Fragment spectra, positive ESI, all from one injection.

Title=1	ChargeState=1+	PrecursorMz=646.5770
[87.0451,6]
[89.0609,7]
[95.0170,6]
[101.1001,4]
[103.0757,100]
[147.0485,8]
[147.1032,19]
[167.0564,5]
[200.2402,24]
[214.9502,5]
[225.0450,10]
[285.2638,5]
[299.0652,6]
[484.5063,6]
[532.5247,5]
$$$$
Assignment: Low-mass fragments fit 89.0609 C4H9O2+, 87.0451 C4H7O2+. tR 576 s.

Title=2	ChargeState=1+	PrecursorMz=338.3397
[81.0704,43] (C6H9+)
[83.0861,42] (C6H11+)
[85.1025,29] (C6H13+)
[87.0454,24]
[95.0861,43] (C7H11+)
[97.0660,21] (C6H9O+)
[97.1026,32] (C7H13+)
[107.0866,11] (C8H11+)
[109.1027,31] (C8H13+)
[111.0817,10] (C7H11O+)
[111.1185,22] (C8H15+)
[121.1028,27] (C9H13+)
[123.1177,12] (C9H15+)
[135.1185,30] (C10H15+)
[149.1336,11] (C11H17+)
[155.0722,28]
[163.1490,11] (C12H19+)
[173.0831,39]
[217.1068,100]
[303.3097,25]
[321.3199,23] (C22H41O+)
[338.3428,58] (C22H44NO+ (precursor))
$$$$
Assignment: Ion formula C22H44NO+; adduct and structure open. Estimated probability 1.00. tR 492 s.

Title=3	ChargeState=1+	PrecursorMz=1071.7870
[87.0454,3]
[89.0611,9]
[91.0589,2]
[91.9284,2]
[95.0171,4]
[103.0757,81] (C5H11O2+)
[104.0801,3]
[133.0872,2]
[147.0486,4]
[147.1037,15] (C7H15O3+)
[225.0446,3]
[309.2853,2]
[414.1059,2]
[450.8938,2]
[560.1666,2]
[563.8284,3]
[614.4213,2]
[763.0234,3]
[1026.3782,2]
[1071.7878,100] (C58H112NaO15+ (precursor))
$$$$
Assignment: Ion formula probably C58H112NaO15+. This ion alone may not settle the call. Estimated probability 0.71. tR 631 s.

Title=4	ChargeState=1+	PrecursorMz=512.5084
[81.0461,7]
[81.0799,2]
[85.1023,3]
[88.0771,11] (C4H10NO+)
[89.0602,19]
[97.1022,2]
[102.0918,10] (C5H12NO+)
[112.0901,2]
[133.0877,10]
[149.1346,2]
[177.1131,2]
[200.2375,12] (C13H30N+)
[228.2352,8] (C14H30NO+)
[256.2385,3]
[256.2632,82] (C16H34NO+)
[257.2669,16]
[274.2785,6]
[283.2628,77] (C18H35O2+)
[284.2668,17]
[308.8752,2]
[311.2993,6]
[512.5032,100] (C32H66NO3+ (precursor))
$$$$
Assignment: Ion formula C32H66NO3+; adduct and structure open. A better scan would help confirm this. Estimated probability 0.90. tR 545 s.

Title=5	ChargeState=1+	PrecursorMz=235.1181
[83.0505,13] (C5H7O+)
[83.0869,6] (C6H11+)
[84.9610,7]
[89.0611,6] (C4H9O2+)
[101.0602,26] (C5H9O2+)
[111.0445,36] (C6H7O2+)
[119.0032,13]
[129.0564,23] (C6H9O3+)
[147.0668,7] (C6H11O4+)
[155.0702,100] (C8H11O3+)
[156.0753,7]
[163.0277,38]
[173.0807,75] (C8H13O4+)
[181.0401,7]
[181.0647,12]
[188.0939,6]
[193.0984,8]
[201.9250,6]
[203.9408,11]
[213.9227,42]
[214.0857,38]
[217.1073,34] (C10H17O5+)
$$$$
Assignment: Ion C10H19O6+, likely [M+H]+ of C10H18O6; structure open. A better scan would help confirm this. Estimated probability 0.93. tR 271 s.
Possible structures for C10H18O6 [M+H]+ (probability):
6-[2-(2-hydroxyethoxy)ethoxy]-6-oxohexanoic acid, O=C(O)CCCCC(=O)OCCOCCO (9%)
bis(2-hydroxyethyl) hexanedioate, O=C(CCCCC(=O)OCCO)OCCO (5%)
other (86%)

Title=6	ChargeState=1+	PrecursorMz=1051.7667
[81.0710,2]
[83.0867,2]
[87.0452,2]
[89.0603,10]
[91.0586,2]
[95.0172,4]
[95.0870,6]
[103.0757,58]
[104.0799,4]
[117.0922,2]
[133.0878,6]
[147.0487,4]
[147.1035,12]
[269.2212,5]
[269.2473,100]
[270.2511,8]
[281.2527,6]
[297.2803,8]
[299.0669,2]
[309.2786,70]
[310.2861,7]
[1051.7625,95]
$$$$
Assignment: Low-mass fragments fit 95.0870 C7H11+, 89.0603 C4H9O2+. tR 578 s.

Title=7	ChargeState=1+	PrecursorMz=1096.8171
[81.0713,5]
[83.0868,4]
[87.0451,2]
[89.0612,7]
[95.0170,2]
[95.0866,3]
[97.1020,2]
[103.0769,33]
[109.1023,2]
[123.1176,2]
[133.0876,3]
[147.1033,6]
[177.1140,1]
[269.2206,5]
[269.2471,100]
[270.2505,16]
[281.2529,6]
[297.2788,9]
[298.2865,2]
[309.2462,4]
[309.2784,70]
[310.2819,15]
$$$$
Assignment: Low-mass fragments fit 89.0612 C4H9O2+, 81.0713 C6H9+. tR 558 s.

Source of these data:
Instrument: Q Exactive
Preparation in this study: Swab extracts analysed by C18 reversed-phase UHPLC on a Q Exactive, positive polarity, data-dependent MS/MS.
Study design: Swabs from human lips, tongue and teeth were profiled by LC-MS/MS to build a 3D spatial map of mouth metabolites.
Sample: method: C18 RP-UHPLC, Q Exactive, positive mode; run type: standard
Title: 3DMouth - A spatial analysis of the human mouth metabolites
